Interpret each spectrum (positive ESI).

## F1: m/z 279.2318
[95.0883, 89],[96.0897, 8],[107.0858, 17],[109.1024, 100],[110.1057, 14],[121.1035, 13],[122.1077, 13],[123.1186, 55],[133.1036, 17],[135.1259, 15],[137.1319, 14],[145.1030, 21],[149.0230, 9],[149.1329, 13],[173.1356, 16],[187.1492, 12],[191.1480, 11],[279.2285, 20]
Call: Ion formula C18H31O2+; adduct and structure open. Much of the strong signal is not assigned to this ion. RT 7.1 min.

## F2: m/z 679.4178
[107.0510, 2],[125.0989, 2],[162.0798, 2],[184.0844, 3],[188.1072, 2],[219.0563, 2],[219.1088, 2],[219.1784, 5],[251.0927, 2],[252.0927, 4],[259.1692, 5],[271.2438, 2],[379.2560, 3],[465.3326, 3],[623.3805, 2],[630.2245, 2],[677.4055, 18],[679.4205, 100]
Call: Best ion formula, uncertain: C39H60NaO8+. This scan alone may not settle the call. RT 7.5 min.

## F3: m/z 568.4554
[102.0930, 11],[123.1175, 14] "C9H15+",[311.2943, 45] "C20H39O2+",[312.2968, 9],[328.3214, 4],[368.3514, 100] "C23H46NO2+",[369.3546, 32],[394.3662, 6],[565.6447, 3],[568.4586, 16] "precursor"
Call: Ion C33H62NO6+, likely [M+H]+ of C33H61NO6; structure open. (p = 0.85). RT 7.3 min.
Chance of each structure for C33H61NO6 [M+H]+: 0.21 CCCCCCCCCCCCCCCCCC(=O)OCCN1C(C)(C)CC(OC(=O)CCC(=O)O)CC1(C)C (in silico); 0.79 something else

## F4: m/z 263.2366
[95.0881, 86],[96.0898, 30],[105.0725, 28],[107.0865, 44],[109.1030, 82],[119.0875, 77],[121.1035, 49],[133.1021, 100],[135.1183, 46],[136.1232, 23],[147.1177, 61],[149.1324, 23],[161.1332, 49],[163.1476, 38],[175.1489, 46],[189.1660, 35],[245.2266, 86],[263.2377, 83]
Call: Ion formula C18H31O+; adduct and structure open. This scan alone may not settle the call. RT 7.4 min.

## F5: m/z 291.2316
[107.0501, 11] "C7H7O+",[109.1046, 3],[127.0286, 4],[161.0954, 7],[175.1416, 3],[178.0466, 3],[179.1077, 100] "C11H15O2+",[180.1109, 21],[217.0624, 3],[217.1517, 4],[219.1160, 3],[235.1682, 5],[245.1512, 3],[291.2336, 12] "precursor"
Call: Best ion formula, uncertain: C19H31O2+. This scan alone may not settle the call. (p = 0.70). RT 7.0 min.
Chance of each structure for C19H30O2 [M+H]+: 0.08 octyl 4-butylbenzoate, CCCCCCCCOC(=O)c1ccc(CCCC)cc1; 0.05 octyl 4-tert-butylbenzoate, CCCCCCCCOC(=O)c1ccc(C(C)(C)C)cc1; 0.87 something else

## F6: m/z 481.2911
[355.2234, 86] "C21H32NaO3+",[356.2271, 18],[357.2391, 24] "C21H34NaO3+",[358.2432, 4],[373.2348, 3],[481.2911, 100] "precursor"
Call: Ion C28H42NaO5+, likely [M+Na]+ of C28H42O5; structure open. (p = 0.77). RT 7.4 min.
Chance of each structure for C28H42O5 [M+Na]+: 0.30 Chaxine B, CC(C)C(C)C=CC(C)C1CCC2C(=CC(=O)OC3(C)CCC(O)CC3=O)C(=O)CCC21C; 0.03 CC(C)C(C)C=CC(C)C1CCC2C(=CC(=O)OC3CCC(C)(O)C(=O)C3)C(=O)CCC21C; 0.67 something else

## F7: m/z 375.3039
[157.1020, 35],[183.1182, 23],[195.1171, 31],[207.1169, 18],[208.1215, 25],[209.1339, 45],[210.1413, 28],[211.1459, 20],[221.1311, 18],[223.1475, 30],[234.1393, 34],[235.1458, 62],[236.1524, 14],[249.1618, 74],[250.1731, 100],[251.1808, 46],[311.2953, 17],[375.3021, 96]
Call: Small ions: 157.1020 C12H13+. RT 7.5 min.

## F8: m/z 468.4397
[102.0927, 13] "C5H12NO+",[123.1183, 4] "C9H15+",[311.2936, 68] "C20H39O2+",[312.2966, 16],[328.3192, 17],[329.3226, 5],[368.3514, 100] "C23H46NO2+",[369.3531, 26],[370.3630, 3],[468.4401, 36] "precursor"
Call: Tentatively CCCCCCCCCCCCCCCCCC(=O)OCCN1C(C)(C)CC(O)CC1(C)C or a related isomer (C29H57NO3, [M+H]+). (p = 0.63). RT 7.2 min.
Chance of each structure for C29H57NO3 [M+H]+: 0.63 CCCCCCCCCCCCCCCCCC(=O)OCCN1C(C)(C)CC(O)CC1(C)C; 0.37 something else

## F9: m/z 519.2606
[109.0641, 1],[149.0906, 1],[175.0157, 1],[216.1329, 1] "C7H19N3NaO3+",[251.0476, 6],[252.0495, 2],[262.1528, 1] "C12H21N3NaO2+",[307.1082, 11],[308.1133, 4],[335.2101, 1],[363.1742, 9],[364.1733, 5],[365.1822, 1],[397.1957, 1],[419.2275, 1],[420.2453, 1],[517.2686, 1],[519.2589, 100] "precursor"
Call: Best ion formula, uncertain: C24H40N4NaO5S+. This ion alone may not settle the call. (p = 0.61). RT 7.0 min.

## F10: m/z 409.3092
[109.1011, 16] "C8H13+",[119.0843, 20],[145.1018, 24] "C11H13+",[147.1187, 35],[159.1194, 17],[161.1326, 21] "C12H17+",[163.1104, 26],[173.0967, 100] "C12H13O+",[173.1336, 23] "C13H17+",[185.1335, 19] "C14H17+",[187.1104, 20],[191.1064, 93] "C12H15O2+",[195.1176, 23] "C15H15+",[199.1471, 28],[211.1481, 19] "C16H19+",[233.1893, 29] "C16H25O+",[251.1810, 20] "C19H23+",[267.1727, 22]
Call: Best ion formula, uncertain: C28H41O2+. (p = 0.79). RT 7.4 min.

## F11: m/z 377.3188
[102.0933, 21],[123.1188, 23],[142.0780, 7],[149.1317, 13],[155.0837, 7],[157.1025, 100] "C12H13+",[158.1051, 10],[159.1178, 75] "C12H15+",[160.1200, 9],[171.1170, 7] "C13H15+",[197.1340, 9] "C15H17+",[235.1476, 8] "C18H19+",[249.1682, 8],[251.1754, 8],[253.2044, 9],[311.2922, 23],[368.3518, 21],[377.3211, 48] "precursor"
Call: Best ion formula, uncertain: C28H41+. This scan alone may not settle the call. (p = 0.72). RT 7.2 min.

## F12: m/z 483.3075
[355.2243, 7] "C21H32NaO3+",[356.2260, 2],[357.2396, 58] "C21H34NaO3+",[358.2433, 16],[375.2508, 2],[480.5481, 2],[481.2929, 5],[483.3075, 100] "precursor"
Call: Best ion formula, uncertain: C28H44NaO5+. (p = 0.66). RT 7.4 min.
Chance of each structure for C28H44O5 [M+Na]+: 0.23 Chaxine D, CC(C)C(C)CCC(C)C1CCC2C(=CC(=O)OC3(C)CCC(O)CC3=O)C(=O)CCC21C; 0.77 something else

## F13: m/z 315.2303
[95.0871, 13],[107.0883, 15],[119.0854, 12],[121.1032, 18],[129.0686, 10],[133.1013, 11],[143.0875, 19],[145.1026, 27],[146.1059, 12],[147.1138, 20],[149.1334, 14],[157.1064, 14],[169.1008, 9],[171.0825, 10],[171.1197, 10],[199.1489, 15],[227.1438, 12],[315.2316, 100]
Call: Ion formula C21H31O2+; adduct and structure open. This scan alone may not settle the call. RT 7.3 min.

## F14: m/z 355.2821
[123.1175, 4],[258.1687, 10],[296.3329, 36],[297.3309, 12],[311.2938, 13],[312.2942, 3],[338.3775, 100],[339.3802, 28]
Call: Best ion formula, uncertain: C21H39O4+. This scan alone may not settle the call. Much of the strong signal is not assigned to this ion. RT 7.1 min.

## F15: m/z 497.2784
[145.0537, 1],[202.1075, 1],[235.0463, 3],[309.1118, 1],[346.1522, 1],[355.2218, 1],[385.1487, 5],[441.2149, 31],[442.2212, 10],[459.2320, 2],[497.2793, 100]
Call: Best ion formula, uncertain: C24H41N4O5S+. This scan alone may not settle the call. RT 7.0 min.

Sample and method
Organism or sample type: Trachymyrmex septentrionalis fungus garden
MS platform: maXis
Material: fungus garden
Extract: dichloromethane:methanol 2:1
Method: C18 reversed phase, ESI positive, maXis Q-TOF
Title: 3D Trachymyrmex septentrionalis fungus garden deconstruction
